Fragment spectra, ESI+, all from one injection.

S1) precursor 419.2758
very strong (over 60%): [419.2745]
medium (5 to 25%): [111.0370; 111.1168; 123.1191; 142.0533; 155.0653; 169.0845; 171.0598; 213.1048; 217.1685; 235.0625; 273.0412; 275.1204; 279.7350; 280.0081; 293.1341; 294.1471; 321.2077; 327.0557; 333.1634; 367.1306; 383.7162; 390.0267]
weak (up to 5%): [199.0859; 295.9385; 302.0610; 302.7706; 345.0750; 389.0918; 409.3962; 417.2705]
Small ions: 123.1191 C9H15+, 111.1168 C8H15+. Retention time: 6.4 min.

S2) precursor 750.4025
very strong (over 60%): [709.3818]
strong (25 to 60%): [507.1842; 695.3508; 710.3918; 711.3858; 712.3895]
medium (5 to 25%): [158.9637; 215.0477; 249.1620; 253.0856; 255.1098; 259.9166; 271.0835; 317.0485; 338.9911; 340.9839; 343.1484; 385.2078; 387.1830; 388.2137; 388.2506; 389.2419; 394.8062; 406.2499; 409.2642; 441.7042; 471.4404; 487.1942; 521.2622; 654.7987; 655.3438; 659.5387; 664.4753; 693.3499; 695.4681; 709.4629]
Tentative formulas, best first: C46H56NO8+ 0.08. Retention time: 6.8 min.

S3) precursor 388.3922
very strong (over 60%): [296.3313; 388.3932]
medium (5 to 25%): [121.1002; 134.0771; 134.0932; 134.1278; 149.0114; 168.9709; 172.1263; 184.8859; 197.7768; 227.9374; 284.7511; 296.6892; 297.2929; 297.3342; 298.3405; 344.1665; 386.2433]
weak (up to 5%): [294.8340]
Likely N-Benzyldimethylstearyl ammonium, CCCCCCCCCCCCCCCCCC[N+](C)(C)Cc1ccccc1 or a close isomer (C27H50N, [M]+). Retention time: 6.8 min.

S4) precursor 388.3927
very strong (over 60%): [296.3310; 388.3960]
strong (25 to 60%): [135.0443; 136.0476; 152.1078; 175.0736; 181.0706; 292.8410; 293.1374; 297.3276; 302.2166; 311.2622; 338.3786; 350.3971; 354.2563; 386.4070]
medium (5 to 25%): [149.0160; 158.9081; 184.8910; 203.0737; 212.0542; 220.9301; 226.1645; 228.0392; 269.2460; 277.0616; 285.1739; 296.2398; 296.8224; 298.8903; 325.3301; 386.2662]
Tentatively N-Benzyldimethylstearyl ammonium, CCCCCCCCCCCCCCCCCC[N+](C)(C)Cc1ccccc1 or a related isomer (C27H50N, [M]+). Much of the strong signal is not assigned to this ion. Retention time: 6.9 min.

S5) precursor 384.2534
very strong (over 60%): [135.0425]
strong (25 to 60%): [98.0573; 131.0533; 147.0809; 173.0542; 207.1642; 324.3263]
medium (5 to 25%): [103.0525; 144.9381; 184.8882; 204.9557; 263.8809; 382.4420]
Ion formula C24H34NO3+; adduct and structure open. Much of the strong signal is not assigned to this ion. Retention time: 7.0 min.

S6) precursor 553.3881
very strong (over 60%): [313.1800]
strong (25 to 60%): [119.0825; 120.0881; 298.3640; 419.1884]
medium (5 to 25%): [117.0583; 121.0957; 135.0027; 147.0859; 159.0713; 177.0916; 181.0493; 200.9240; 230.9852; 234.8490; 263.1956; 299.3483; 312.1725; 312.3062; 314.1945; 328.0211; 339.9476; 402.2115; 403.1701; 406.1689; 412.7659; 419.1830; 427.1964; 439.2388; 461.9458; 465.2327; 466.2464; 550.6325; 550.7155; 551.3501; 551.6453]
Best ion formula, uncertain: C33H54NaO5+. Another ion of the same compound would help confirm this. Retention time: 7.2 min.

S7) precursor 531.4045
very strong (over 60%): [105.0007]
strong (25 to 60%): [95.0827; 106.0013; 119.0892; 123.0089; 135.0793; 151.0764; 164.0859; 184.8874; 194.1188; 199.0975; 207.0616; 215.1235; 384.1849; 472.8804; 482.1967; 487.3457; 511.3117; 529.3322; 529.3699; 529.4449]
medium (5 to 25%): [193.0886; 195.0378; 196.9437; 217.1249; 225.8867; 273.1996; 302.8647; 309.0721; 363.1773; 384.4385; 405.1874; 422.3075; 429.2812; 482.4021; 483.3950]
Best ion formula, uncertain: C30H59O5S+. Much of the strong signal is not assigned to this ion. Retention time: 7.2 min.

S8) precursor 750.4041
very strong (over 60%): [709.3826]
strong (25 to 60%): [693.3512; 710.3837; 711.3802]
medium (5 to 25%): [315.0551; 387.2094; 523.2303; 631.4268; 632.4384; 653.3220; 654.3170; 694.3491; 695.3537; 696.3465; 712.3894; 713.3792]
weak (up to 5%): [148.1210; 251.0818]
Tentative formulas, best first: C39H60NO13+ 0.23. Mass differences fit C4H8 to 694.3491. Retention time: 7.3 min.

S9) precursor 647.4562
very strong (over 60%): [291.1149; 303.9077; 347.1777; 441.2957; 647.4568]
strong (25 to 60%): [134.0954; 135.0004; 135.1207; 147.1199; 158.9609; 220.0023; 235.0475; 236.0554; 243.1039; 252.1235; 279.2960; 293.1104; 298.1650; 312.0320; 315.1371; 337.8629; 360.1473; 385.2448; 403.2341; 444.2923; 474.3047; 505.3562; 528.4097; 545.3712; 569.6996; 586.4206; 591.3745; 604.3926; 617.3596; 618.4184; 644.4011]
Best ion formula, uncertain: C42H64O3P+. The call may need more than this one scan. Retention time: 7.6 min.

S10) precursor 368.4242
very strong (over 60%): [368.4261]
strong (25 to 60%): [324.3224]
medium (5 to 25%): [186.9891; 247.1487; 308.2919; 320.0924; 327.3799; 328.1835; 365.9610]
Best ion formula, uncertain: C25H54N+. Much of the strong signal is not assigned to this ion. Retention time: 7.8 min.

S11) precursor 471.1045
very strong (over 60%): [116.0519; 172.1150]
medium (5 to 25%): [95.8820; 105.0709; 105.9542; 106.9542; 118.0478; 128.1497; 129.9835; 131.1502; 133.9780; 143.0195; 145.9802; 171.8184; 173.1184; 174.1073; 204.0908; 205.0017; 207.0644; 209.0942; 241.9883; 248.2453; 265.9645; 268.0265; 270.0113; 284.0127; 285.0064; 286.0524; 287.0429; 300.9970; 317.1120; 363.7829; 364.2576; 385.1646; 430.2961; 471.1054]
Tentative formulas, best first: C19H23N2O10S+ 0.11. Retention time: 7.8 min.

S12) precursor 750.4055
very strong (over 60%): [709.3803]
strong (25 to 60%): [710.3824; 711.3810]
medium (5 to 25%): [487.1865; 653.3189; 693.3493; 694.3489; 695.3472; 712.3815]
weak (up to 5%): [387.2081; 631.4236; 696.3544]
Tentative formulas, best first: C39H60NO13+ 0.23. Mass differences fit C4H8 to 694.3489. Retention time: 7.8 min.

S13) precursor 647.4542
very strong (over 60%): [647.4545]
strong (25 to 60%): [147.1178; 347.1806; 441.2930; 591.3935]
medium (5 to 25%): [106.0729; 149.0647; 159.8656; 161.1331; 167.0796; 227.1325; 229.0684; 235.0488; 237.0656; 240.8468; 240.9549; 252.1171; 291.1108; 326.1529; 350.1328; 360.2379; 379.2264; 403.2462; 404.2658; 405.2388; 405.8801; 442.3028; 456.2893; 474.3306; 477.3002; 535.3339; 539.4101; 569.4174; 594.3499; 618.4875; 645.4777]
Best ion formula, uncertain: C42H64O3P+. A better scan would help confirm this. Retention time: 7.8 min.

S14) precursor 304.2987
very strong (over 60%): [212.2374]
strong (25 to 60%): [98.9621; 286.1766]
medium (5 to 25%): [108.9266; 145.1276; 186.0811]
Best ion formula, uncertain: C21H38N+. Retention time: 7.8 min.

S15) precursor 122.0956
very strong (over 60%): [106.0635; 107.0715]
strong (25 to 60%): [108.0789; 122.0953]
[M+H]+ of C8H11N; best candidate, uncertain: N,N-Dimethylaniline, CN(C)c1ccccc1. (p = 0.59). Retention time: 7.8 min.
Peaks:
  106.0635 C7H8N+ loss of CH4
  122.0953 C8H12N+ precursor
Ranked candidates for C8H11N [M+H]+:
  N,N-Dimethylaniline, CN(C)c1ccccc1: 59%
  2,4,6-Trimethylpyridine, Cc1cc(C)nc(C)c1: 5%
  other: 36%

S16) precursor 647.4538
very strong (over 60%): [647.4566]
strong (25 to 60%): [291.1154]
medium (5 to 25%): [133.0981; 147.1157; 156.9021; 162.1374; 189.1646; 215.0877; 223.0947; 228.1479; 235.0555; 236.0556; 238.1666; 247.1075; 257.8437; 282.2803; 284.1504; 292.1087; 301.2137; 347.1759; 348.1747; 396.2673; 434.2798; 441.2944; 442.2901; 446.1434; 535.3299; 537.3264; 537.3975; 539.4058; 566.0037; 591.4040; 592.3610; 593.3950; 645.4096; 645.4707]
Best ion formula, uncertain: C42H64O3P+. A better scan would help confirm this. Retention time: 7.9 min.

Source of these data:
Mass spectrometer: maXis
Preparation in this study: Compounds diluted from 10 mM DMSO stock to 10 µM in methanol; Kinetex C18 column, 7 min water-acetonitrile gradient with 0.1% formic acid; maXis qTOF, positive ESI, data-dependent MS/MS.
Study design: Spectral library of NIH Natural Product Library compounds, each acquired as a single pure compound at 10 µM in methanol by LC-MS/MS. There is no biological comparison; the runs serve as reference spectra.
Material: natural product library compound MLS000877015
Method: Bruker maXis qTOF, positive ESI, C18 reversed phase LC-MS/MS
Run type: standard
Dataset: NIH Natural Products Library
